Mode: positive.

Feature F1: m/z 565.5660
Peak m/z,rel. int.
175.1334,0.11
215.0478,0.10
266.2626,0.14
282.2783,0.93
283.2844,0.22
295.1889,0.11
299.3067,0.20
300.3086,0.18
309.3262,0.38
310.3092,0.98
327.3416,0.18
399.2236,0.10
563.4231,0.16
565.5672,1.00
Tentative composition C36H73N2O2+. It comes off at 514 s.
Ranked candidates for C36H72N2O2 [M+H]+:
0.29 N-[2-(hexadecanoylamino)ethyl]octadecanamide, CCCCCCCCCCCCCCCCCC(=O)NCCNC(=O)CCCCCCCCCCCCCCC
0.06 N-[4-(hexadecanoylamino)butyl]hexadecanamide, CCCCCCCCCCCCCCCC(=O)NCCCCNC(=O)CCCCCCCCCCCCCCC
0.65 something else
Peak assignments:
565.5672: C36H73N2O2+ precursor
310.3092: C20H40NO+
309.3262: C20H41N2+
299.3067: C18H39N2O+
282.2783: C18H36NO+

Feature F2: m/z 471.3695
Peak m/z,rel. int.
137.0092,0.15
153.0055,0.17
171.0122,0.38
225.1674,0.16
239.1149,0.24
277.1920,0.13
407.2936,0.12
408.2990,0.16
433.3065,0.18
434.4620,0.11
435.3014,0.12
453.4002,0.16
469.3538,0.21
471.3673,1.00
Tentative composition C27H51O6+. This scan alone may not settle the call. Some main peaks are unassigned, so the spectrum may be mixed. It comes off at 523 s.

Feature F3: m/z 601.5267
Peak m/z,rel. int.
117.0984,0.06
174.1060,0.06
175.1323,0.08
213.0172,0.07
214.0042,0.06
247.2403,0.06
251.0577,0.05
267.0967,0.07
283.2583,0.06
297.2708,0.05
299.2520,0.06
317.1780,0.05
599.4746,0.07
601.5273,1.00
Tentative composition C36H70N2NaO3+. Another ion of the same compound would help confirm this. It comes off at 546 s.

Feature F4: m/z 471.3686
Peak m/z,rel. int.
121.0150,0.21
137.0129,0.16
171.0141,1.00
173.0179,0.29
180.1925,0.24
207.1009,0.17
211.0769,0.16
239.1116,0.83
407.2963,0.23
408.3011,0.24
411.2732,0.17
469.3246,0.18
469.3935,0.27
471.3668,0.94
Tentative composition C27H51O6+. This scan alone may not settle the call. Some main peaks are unassigned, so the spectrum may be mixed. It comes off at 532 s.

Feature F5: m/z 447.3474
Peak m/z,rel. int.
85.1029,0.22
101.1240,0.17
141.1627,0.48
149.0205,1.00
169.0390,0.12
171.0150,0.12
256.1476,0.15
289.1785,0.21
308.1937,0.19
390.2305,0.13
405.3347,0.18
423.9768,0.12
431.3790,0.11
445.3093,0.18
Mass differences fit C2H2O to 405.3347. Low-mass fragments fit 141.1627 C10H21+, 85.1029 C6H13+. It comes off at 538 s.

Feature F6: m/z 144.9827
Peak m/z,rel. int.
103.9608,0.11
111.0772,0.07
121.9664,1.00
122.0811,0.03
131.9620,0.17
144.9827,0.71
Tentative composition C5H2N2NaS+. This scan alone may not settle the call. Some main peaks are unassigned, so the spectrum may be mixed. It comes off at 534 s.

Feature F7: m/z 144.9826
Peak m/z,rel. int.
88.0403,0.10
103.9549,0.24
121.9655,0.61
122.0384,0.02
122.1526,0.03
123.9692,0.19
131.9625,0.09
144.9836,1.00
Likely inorganic or metal-containing ion. It comes off at 540 s.

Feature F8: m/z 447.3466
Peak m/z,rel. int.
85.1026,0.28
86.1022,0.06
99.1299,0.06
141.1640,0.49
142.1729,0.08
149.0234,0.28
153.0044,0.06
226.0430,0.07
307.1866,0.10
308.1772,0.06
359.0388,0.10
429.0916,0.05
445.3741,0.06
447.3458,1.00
C28H47O4+; most likely C28H46O4 as [M+H]+. No structure assigned. It comes off at 541 s.
Peak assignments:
447.3458: C28H47O4+ precursor
149.0234: C8H5O3+
141.1640: C10H21+
85.1026: C6H13+

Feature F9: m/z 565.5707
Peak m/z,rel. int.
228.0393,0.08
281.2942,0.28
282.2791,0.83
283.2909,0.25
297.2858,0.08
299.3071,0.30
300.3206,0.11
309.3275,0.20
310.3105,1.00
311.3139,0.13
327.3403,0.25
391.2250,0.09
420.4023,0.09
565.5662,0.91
Likely N-[2-(hexadecanoylamino)ethyl]octadecanamide, CCCCCCCCCCCCCCCCCC(=O)NCCNC(=O)CCCCCCCCCCCCCCC or a close isomer (C36H72N2O2, [M+H]+). This scan alone may not settle the call. It comes off at 516 s.
Ranked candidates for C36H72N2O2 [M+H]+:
0.73 N-[2-(hexadecanoylamino)ethyl]octadecanamide, CCCCCCCCCCCCCCCCCC(=O)NCCNC(=O)CCCCCCCCCCCCCCC
0.27 something else
Peak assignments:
565.5662: C36H73N2O2+ precursor
327.3403: C20H43N2O+
310.3105: C20H40NO+
309.3275: C20H41N2+
299.3071: C18H39N2O+
282.2791: C18H36NO+
281.2942: C18H37N2+

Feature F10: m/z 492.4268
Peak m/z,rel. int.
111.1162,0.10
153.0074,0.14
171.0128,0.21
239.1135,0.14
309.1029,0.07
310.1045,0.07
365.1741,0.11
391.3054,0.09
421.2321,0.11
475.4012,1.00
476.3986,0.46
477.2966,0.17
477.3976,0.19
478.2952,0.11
Mass differences fit NH3 to 475.4012. Low-mass fragments fit 111.1162 C8H15+. Formula candidates: C27H58NO6+ (score 0.44, explains 47%). It comes off at 531 s.

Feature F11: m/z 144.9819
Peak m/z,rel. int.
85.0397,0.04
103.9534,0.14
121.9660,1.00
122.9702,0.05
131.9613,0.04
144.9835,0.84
Likely inorganic or metal-containing ion. It comes off at 525 s.

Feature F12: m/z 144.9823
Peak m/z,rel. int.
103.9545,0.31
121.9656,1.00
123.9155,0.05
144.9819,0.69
Tentative composition C5H2N2NaS+. This scan alone may not settle the call. Some main peaks are unassigned, so the spectrum may be mixed. It comes off at 537 s.

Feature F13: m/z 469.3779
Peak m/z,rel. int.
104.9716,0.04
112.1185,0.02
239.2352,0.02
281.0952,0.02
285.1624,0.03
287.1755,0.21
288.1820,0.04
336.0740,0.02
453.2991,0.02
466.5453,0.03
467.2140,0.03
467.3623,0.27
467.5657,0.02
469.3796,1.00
Formula candidates: C30H49N2O2+ (score 0.19, explains 46%). It comes off at 557 s.

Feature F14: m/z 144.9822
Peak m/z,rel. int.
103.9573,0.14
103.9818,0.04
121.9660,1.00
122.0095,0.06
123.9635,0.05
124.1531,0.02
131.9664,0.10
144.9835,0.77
Likely inorganic or metal-containing ion. It comes off at 549 s.

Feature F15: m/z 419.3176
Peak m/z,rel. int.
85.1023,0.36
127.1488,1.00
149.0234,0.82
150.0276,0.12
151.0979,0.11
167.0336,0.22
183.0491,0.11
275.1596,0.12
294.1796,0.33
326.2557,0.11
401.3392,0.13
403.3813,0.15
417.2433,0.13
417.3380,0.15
Tentative composition C26H43O4+. It comes off at 518 s.
Ranked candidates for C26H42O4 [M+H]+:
0.19 Diisononyl phthalate, CC(C)CCCCCCOC(=O)c1ccccc1C(=O)OCCCCCCC(C)C
0.04 Bis(3,5,5-trimethylhexyl) phthalate, CC(CCOC(=O)c1ccccc1C(=O)OCCC(C)CC(C)(C)C)CC(C)(C)C
0.04 Octyl decyl phthalate, CCCCCCCCCCOC(=O)c1ccccc1C(=O)OCCCCCCCC
0.04 bis(3,4,4-trimethylhexyl) benzene-1,2-dicarboxylate, CCC(C)(C)C(C)CCOC(=O)c1ccccc1C(=O)OCCC(C)C(C)(C)CC
0.03 bis(4,5,5-trimethylhexyl) benzene-1,2-dicarboxylate, CC(CCCOC(=O)c1ccccc1C(=O)OCCCC(C)C(C)(C)C)C(C)(C)C
0.66 something else
Peak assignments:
167.0336: C8H7O4+
151.0979: C6H15O4+
149.0234: C8H5O3+
127.1488: C9H19+
85.1023: C6H13+

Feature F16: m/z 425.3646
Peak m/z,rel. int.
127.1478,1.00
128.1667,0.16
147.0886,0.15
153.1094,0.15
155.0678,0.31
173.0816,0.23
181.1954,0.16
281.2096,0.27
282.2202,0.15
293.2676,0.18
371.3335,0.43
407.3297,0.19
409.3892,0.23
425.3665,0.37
Tentative composition C26H49O4+. It comes off at 543 s.

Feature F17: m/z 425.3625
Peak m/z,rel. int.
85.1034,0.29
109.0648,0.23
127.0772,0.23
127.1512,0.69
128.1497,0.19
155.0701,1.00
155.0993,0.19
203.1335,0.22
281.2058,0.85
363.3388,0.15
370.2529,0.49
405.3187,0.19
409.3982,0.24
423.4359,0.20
[M+H]+ of C26H48O4; best candidate, uncertain: DINCH, CC(C)CCCCCCOC(=O)C1CCCCC1C(=O)OCCCCCCC(C)C. Some main peaks are unassigned, so the spectrum may be mixed. It comes off at 547 s.

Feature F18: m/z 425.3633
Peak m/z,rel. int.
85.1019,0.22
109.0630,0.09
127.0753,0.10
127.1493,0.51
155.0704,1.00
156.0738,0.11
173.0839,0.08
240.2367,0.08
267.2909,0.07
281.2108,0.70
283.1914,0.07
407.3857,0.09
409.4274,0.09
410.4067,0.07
[M+H]+ of C26H48O4; best candidate, uncertain: DINCH, CC(C)CCCCCCOC(=O)C1CCCCC1C(=O)OCCCCCCC(C)C. It comes off at 548 s.
Ranked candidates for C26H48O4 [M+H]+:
0.56 DINCH, CC(C)CCCCCCOC(=O)C1CCCCC1C(=O)OCCCCCCC(C)C
0.06 dinonyl cyclohexane-1,2-dicarboxylate, CCCCCCCCCOC(=O)C1CCCCC1C(=O)OCCCCCCCCC
0.04 2-O-(7-methyloctyl) 1-O-nonyl cyclohexane-1,2-dicarboxylate, CCCCCCCCCOC(=O)C1CCCCC1C(=O)OCCCCCCC(C)C
0.04 CC(C)CCCCCCCCCCOC(=O)C1CCCCC1C(=O)OCCC(C)C
0.30 something else
Peak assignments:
283.1914: C16H27O4+
281.2108: C17H29O3+
155.0704: C8H11O3+
127.1493: C9H19+
127.0753: C7H11O2+
109.0630: C7H9O+
85.1019: C6H13+

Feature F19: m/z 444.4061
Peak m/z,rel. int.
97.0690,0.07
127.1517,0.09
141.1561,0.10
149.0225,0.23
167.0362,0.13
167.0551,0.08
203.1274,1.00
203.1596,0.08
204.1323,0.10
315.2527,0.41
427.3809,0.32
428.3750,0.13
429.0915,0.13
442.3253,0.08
Tentative composition C26H54NO4+. It comes off at 546 s.
Ranked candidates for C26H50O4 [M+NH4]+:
0.23 Dioctyl sebacate, CCCCCCCCOC(=O)CCCCCCCCC(=O)OCCCCCCCC
0.04 dioctan-2-yl decanedioate, CCCCCCC(C)OC(=O)CCCCCCCCC(=O)OC(C)CCCCCC
0.03 10-O-octan-2-yl 1-O-octyl decanedioate, CCCCCCCCOC(=O)CCCCCCCCC(=O)OC(C)CCCCCC
0.03 bis (2ethylhexyl) sebacate, CCCCC(CC)COC(=O)CCCCCCCCC(=O)OCC(CC)CCCC
0.67 something else
Peak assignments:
428.3750: C25H50NO4+
427.3809: C26H51O4+
315.2527: C18H35O4+
203.1274: C10H19O4+

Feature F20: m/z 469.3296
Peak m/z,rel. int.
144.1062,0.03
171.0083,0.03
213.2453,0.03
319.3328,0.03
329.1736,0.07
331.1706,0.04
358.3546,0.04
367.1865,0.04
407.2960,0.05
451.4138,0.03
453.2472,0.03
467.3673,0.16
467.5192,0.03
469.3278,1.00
The ion is C28H46NaO4+. Another ion of the same compound would help confirm this. It comes off at 538 s.

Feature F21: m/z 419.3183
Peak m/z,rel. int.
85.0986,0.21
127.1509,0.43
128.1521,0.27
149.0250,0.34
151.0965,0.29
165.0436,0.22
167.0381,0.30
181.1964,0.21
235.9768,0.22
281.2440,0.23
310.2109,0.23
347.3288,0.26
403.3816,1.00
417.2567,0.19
Tentative composition C26H43O4+. This scan alone may not settle the call. Some main peaks are unassigned, so the spectrum may be mixed. It comes off at 516 s.

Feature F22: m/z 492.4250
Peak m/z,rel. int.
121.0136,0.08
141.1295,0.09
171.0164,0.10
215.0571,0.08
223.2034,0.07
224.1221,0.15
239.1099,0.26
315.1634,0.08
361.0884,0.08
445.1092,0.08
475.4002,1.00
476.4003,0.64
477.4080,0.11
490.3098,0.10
Mass differences fit NH3 to 475.4002. Formula candidates: C27H58NO6+ (score 0.51, explains 55%). Top candidate: [M+NH4]+ of C27H54O6. Assuming C27H58NO6+: peaks explained: 476.4003 C26H54NO6+, 475.4002 C27H55O6+, 223.2034 C15H27O+, 121.0136 C3H5O5+. It comes off at 543 s.

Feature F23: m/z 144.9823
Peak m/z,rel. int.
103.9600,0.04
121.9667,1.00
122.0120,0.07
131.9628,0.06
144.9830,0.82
Likely inorganic or metal-containing ion. It comes off at 528 s.

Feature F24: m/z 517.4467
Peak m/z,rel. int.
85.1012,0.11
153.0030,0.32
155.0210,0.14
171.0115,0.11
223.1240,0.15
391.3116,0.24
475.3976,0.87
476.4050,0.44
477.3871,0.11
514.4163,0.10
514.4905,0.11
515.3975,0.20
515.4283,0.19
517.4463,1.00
Mass differences fit C3H6 to 475.3976. Low-mass fragments fit 85.1012 C6H13+. It comes off at 514 s.

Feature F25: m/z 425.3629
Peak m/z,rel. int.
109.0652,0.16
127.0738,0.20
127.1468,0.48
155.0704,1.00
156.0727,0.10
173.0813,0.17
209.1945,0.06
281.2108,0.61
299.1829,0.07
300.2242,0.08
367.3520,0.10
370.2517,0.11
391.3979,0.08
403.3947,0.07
[M+H]+ of C26H48O4; best candidate, uncertain: DINCH, CC(C)CCCCCCOC(=O)C1CCCCC1C(=O)OCCCCCCC(C)C. It comes off at 552 s.
Ranked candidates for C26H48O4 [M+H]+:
0.56 DINCH, CC(C)CCCCCCOC(=O)C1CCCCC1C(=O)OCCCCCCC(C)C
0.07 dinonyl cyclohexane-1,2-dicarboxylate, CCCCCCCCCOC(=O)C1CCCCC1C(=O)OCCCCCCCCC
0.37 something else
Peak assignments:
281.2108: C17H29O3+
173.0813: C8H13O4+
155.0704: C8H11O3+
127.1468: C9H19+
127.0738: C7H11O2+
109.0652: C7H9O+

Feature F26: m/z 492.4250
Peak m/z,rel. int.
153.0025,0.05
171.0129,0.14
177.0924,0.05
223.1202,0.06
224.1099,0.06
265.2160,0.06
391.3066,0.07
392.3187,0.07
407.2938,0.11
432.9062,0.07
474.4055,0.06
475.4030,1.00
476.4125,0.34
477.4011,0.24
Formula candidates: C27H58NO6+ (score 0.14, explains 59%). It comes off at 547 s.

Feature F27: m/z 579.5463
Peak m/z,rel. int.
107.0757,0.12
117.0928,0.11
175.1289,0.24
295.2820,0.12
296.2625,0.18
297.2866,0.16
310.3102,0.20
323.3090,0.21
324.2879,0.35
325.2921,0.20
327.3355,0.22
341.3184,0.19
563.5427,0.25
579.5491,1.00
Tentative composition C36H71N2O3+. This scan alone may not settle the call. It comes off at 544 s.

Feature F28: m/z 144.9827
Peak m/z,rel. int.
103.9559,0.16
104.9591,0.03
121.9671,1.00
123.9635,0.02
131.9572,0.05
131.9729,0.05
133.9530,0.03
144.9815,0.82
Tentative composition C5H2N2NaS+. This scan alone may not settle the call. Some main peaks are unassigned, so the spectrum may be mixed. It comes off at 544 s.

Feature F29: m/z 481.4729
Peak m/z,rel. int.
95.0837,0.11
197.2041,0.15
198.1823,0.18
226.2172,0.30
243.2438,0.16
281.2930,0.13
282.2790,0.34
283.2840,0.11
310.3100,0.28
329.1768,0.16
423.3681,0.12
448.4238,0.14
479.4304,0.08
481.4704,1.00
The ion is C30H61N2O2+. This scan alone may not settle the call. It comes off at 548 s.

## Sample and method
MS platform: maXis
Study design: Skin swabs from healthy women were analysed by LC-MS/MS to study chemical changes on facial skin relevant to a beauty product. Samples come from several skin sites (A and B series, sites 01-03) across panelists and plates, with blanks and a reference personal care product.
This injection: method: C18 reverse phase, ESI positive, maXis; run type: blank
Project: Shiseido skin samples
